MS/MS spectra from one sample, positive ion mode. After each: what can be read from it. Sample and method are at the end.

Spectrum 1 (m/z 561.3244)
89.060[100] (C4H9O2+); 227.127[46] (C12H19O4+); 133.086[43]; 83.086[38] (C6H11+); 125.096[35]; 362.269[30]; 189.112[28] (C9H17O4+); 87.045[26] (C4H7O2+); 95.086[24] (C7H11+); 101.060[23] (C5H9O2+); 81.070[22] (C6H9+); 123.117[17] (C9H15+); 107.086[17] (C8H11+); 97.102[16] (C7H13+); 111.044[16] (C6H7O2+); 213.115[16]; 143.120[15]; 101.097[15] (C6H13O+); 177.112[14] (C8H17O4+); 175.099[13]; 109.102[12] (C8H13+); 111.081[12] (C7H11O+)
Best ion formula, uncertain: C28H49O11+. RT 4.8 min.

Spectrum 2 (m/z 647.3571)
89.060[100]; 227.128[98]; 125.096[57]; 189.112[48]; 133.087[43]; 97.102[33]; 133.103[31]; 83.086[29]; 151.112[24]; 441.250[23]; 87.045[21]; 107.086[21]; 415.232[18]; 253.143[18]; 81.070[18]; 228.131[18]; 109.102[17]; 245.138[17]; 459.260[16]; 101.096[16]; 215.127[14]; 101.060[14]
By mass alone: 109.102 C8H13+, 107.086 C8H11+, 101.096 C6H13O+, 101.060 C5H9O2+, 97.102 C7H13+, 89.060 C4H9O2+, 87.045 C4H7O2+, 83.086 C6H11+, 81.070 C6H9+. Possible markers: 89.060 (polyethylene glycol unit). RT 4.8 min.

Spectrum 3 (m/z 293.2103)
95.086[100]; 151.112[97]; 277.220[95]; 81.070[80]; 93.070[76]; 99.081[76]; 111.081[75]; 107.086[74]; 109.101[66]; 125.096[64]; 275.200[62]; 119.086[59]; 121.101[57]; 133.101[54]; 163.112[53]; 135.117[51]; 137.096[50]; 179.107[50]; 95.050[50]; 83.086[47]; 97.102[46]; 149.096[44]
Losses from the precursor: H2O to 275.200. By mass alone: 137.096 C9H13O+, 135.117 C10H15+, 121.101 C9H13+, 119.086 C9H11+, 111.081 C7H11O+, 109.101 C8H13+, 107.086 C8H11+, 99.081 C6H11O+, 97.102 C7H13+, 95.086 C7H11+, 95.050 C6H7O+, 93.070 C7H9+, 83.086 C6H11+, 81.070 C6H9+. RT 4.8 min.

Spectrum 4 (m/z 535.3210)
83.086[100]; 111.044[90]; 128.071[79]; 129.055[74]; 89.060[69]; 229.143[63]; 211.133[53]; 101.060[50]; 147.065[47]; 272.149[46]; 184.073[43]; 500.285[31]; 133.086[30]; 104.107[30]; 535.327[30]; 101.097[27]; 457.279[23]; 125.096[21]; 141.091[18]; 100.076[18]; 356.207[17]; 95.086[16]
Losses from the precursor: H2O + NH3 to 500.285. By mass alone: 129.055 C6H9O3+, 111.044 C6H7O2+, 104.107 C5H14NO+, 101.097 C6H13O+, 101.060 C5H9O2+, 100.076 C5H10NO+, 95.086 C7H11+, 89.060 C4H9O2+, 83.086 C6H11+. Possible markers: 104.107 (choline), 89.060 (polyethylene glycol unit). Ranked ion formulas (unconfirmed): C25H47N2O10+, score 0.15. RT 4.8 min.

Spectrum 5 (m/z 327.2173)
98.985[100]; 95.086[94] (C7H11+); 81.070[90] (C6H9+); 83.086[90] (C6H11+); 125.096[77]; 93.070[66] (C7H9+); 97.102[64] (C7H13+); 291.195[63] (C18H27O3+ (2 H2O lost)); 109.101[63] (C8H13+); 121.101[54] (C9H13+); 107.086[53] (C8H11+); 111.081[51] (C7H11O+); 175.099[51]; 135.117[46] (C10H15+); 133.101[45]; 189.115[42]; 139.112[42] (C9H15O+); 263.200[41] (C17H27O2+ (CH2O2 + H2O lost)); 119.086[41] (C9H11+); 99.045[41] (C5H7O2+); 79.055[40] (C6H7+); 89.060[37]
The ion is C18H31O5+. RT 4.8 min.

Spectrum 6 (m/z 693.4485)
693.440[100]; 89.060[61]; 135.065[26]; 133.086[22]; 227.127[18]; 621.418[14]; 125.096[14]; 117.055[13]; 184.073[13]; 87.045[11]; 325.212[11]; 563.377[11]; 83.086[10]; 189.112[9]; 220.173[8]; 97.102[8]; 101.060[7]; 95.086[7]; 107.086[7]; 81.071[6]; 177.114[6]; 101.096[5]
By mass alone: 117.055 C5H9O3+, 107.086 C8H11+, 101.096 C6H13O+, 101.060 C5H9O2+, 97.102 C7H13+, 95.086 C7H11+, 89.060 C4H9O2+, 87.045 C4H7O2+, 83.086 C6H11+, 81.071 C6H9+. Possible markers: 89.060 (polyethylene glycol unit). RT 4.8 min.

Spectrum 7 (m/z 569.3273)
101.060[100] (C5H9O2+); 569.331[56] (C28H50NaO10+ (precursor)); 89.060[40] (C4H9O2+); 125.096[32]; 227.127[29] (C12H19O4+); 189.112[26] (C9H17O4+); 83.086[23] (C6H11+); 97.102[22] (C7H13+); 133.086[20]; 153.091[13] (C9H13O2+); 107.086[12] (C8H11+); 175.097[11] (C8H15O4+); 383.205[11]; 87.045[10] (C4H7O2+); 213.112[10] (C11H17O4+); 139.075[9] (C8H11O2+); 409.220[9] (C20H34NaO7+); 111.081[9] (C7H11O+); 381.225[9] (C19H34NaO6+); 81.070[8] (C6H9+); 553.298[8] (C27H46NaO10+ (CH4 lost)); 245.137[8]
C28H50NaO10+; most likely C28H50O10 as [M+Na]+. No structure assigned. Another ion of the same compound would help confirm this. RT 4.8 min.

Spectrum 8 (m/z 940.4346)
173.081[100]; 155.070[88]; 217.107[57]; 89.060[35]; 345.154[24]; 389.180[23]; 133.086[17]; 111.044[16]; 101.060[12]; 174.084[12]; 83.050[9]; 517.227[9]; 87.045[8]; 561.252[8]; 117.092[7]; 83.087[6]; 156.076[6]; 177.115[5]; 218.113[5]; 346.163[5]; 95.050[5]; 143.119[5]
By mass alone: 111.044 C6H7O2+, 101.060 C5H9O2+, 89.060 C4H9O2+, 87.045 C4H7O2+, 83.050 C5H7O+. Possible markers: 89.060 (polyethylene glycol unit). RT 4.8 min.

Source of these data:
Sample origin: Homo sapiens
MS platform: Q Exactive
Preparation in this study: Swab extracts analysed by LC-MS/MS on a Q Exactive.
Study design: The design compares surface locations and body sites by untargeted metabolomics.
Material: skin swab
Project: MS Human habitat Group 3
